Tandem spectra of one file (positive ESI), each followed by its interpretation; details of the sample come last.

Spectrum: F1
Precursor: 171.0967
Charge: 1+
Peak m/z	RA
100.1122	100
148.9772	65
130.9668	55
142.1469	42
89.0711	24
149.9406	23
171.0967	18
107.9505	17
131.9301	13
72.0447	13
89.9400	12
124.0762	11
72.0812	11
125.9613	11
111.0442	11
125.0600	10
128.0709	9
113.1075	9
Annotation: By mass alone: 113.1075 C6H13N2+, 72.0812 C4H10N+. RT 90 s.

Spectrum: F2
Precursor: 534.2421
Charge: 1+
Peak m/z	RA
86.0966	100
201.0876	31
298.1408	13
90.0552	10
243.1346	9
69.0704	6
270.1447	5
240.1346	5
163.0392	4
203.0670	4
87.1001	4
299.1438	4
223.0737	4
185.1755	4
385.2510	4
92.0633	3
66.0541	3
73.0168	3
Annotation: By mass alone: 90.0552 C3H8NO2+, 86.0966 C5H12N+, 69.0704 C5H9+. Commonly read as 86.0966 (leucine or isoleucine immonium), though other structures fit. RT 68 s.

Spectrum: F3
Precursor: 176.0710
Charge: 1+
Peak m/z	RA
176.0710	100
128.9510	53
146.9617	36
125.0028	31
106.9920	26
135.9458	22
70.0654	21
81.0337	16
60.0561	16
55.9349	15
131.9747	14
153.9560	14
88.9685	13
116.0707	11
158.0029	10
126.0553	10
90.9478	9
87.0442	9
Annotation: Ion formula probably C10H10NO2+. A better scan would help confirm this. Much of the strong signal is not assigned to this ion. RT 49 s.

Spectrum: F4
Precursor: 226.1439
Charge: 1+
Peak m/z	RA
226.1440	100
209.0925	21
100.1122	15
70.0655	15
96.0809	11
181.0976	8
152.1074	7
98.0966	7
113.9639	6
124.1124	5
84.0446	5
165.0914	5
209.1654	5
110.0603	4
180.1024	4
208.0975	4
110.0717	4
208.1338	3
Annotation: Likely formula C12H19NO3 ([M+H]+, ion C12H20NO3+). Estimated probability 0.71. RT 27 s.
Annotated peaks: 226.1440 = C12H20NO3+ (precursor) | 208.1338 = C12H18NO2+ (H2O lost) | 180.1024 = C10H14NO2+ (C2H6O lost) | 165.0914 = C10H13O2+ (C2H7NO lost) | 152.1074 = C9H14NO+ (C3H6O2 lost) | 124.1124 = C8H14N+ (C4H6O3 lost) | 110.0603 = C6H8NO+ (C6H12O2 lost) | 100.1122 = C6H14N+ (C6H6O3 lost) | 98.0966 = C6H12N+ (C6H8O3 lost) | 96.0809 = C6H10N+ (C6H10O3 lost) | 84.0446 = C4H6NO+ (C8H14O2 lost) | 70.0655 = C4H8N+ (C8H12O3 lost)

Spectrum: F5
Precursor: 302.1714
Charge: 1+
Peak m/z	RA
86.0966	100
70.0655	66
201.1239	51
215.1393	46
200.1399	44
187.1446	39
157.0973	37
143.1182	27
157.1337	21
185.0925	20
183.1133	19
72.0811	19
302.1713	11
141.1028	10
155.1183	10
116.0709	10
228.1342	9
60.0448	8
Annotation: Likely formula C13H23N3O5 ([M+H]+, ion C13H24N3O5+). Estimated probability 0.79. RT 30 s.
Annotated peaks: 302.1713 = C13H24N3O5+ (precursor) | 228.1342 = C10H18N3O3+ (C3H6O2 lost) | 215.1393 = C10H19N2O3+ (C3H5NO2 lost) | 201.1239 = C9H17N2O3+ (C4H7NO2 lost) | 200.1399 = C9H18N3O2+ (C4H6O3 lost) | 187.1446 = C9H19N2O2+ (C4H5NO3 lost) | 185.0925 = C8H13N2O3+ (C5H11NO2 lost) | 183.1133 = C9H15N2O2+ (C4H9NO3 lost) | 157.1337 = C8H17N2O+ (C5H7NO4 lost) | 157.0973 = C7H13N2O2+ (C6H11NO3 lost) | 155.1183 = C8H15N2O+ (C5H9NO4 lost) | 143.1182 = C7H15N2O+ (C6H9NO4 lost) | 141.1028 = C7H13N2O+ (C6H11NO4 lost) | 116.0709 = C5H10NO2+ (C8H14N2O3 lost) | 86.0966 = C5H12N+ | 72.0811 = C4H10N+ | 70.0655 = C4H8N+ | 60.0448 = C2H6NO+

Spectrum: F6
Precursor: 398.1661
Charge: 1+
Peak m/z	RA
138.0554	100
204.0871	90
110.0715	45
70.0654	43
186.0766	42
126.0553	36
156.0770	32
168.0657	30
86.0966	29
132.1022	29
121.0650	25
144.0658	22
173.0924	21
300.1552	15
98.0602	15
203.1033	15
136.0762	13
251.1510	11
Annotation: Likely formula C15H27NO11 ([M+H]+, ion C15H28NO11+). Likely class: Organooxygen compounds. Estimated probability 0.82. RT 20 s.
Annotated peaks: 204.0871 = C8H14NO5+ (C7H14O6 lost) | 186.0766 = C8H12NO4+ | 168.0657 = C8H10NO3+ | 144.0658 = C6H10NO3+ | 138.0554 = C7H8NO2+ | 136.0762 = C8H10NO+ | 132.1022 = C6H14NO2+ | 126.0553 = C6H8NO2+ | 121.0650 = C8H9O+ | 98.0602 = C5H8NO+ | 86.0966 = C5H12N+ | 70.0654 = C4H8N+

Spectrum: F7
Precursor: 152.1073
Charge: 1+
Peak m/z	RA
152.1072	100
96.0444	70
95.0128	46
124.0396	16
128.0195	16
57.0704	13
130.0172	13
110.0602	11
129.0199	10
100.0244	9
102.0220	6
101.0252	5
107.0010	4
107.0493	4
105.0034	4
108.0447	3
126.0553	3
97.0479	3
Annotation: Likely formula C9H13NO ([M+H]+, ion C9H14NO+). RT 36 s.

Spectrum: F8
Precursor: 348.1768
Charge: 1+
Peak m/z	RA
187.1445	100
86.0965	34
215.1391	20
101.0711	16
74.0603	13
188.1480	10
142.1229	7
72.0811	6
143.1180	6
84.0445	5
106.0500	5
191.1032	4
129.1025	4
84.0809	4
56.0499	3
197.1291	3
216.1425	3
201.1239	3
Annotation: [M+H]+ of C14H25N3O7; a weak lead is Ile-Thr-Asp, CCC(C)C(N)C(=O)NC(C(=O)NC(CC(=O)O)C(=O)O)C(C)O or something close to it. Likely class: Polypeptides. Estimated probability 0.51. RT 26 s.
Annotated peaks: 215.1391 = C10H19N2O3+ (C4H7NO4 lost) | 191.1032 = C7H15N2O4+ (C7H11NO3 lost) | 187.1445 = C9H19N2O2+ (C5H7NO5 lost) | 143.1180 = C7H15N2O+ | 142.1229 = C8H16NO+ | 129.1025 = C6H13N2O+ | 106.0500 = C3H8NO3+ | 101.0711 = C4H9N2O+ | 86.0965 = C5H12N+ | 84.0445 = C4H6NO+ | 74.0603 = C3H8NO+ | 72.0811 = C4H10N+

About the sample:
Species: Homo sapiens
Instrument: Q Exactive
Preparation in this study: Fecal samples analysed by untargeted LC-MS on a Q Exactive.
Material: feces
Clinical group: inflammatory bowel disease
Data set: IBD Stool Samples Metabolomics
Tags: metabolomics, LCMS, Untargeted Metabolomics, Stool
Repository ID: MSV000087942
